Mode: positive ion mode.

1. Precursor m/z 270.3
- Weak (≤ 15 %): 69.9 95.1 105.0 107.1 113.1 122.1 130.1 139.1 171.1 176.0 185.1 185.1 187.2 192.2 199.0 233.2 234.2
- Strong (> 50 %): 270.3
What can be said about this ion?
Best ion formula, uncertain: C18H40N+. Retention time: 6.8 min.

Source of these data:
Organism or sample type: Cyanobacteria
Acquired on: maXis
Study design: A collection of cyanobacterial samples (plate 31) analysed by LC-MS/MS on a maXis instrument for GNPS molecular networking. Runs are fractions or extracts of different cyanobacterial strains, with no designed comparison between conditions.
Sample metadata: method: maXis instrument
Study: Cyanobacterial collection Plate31
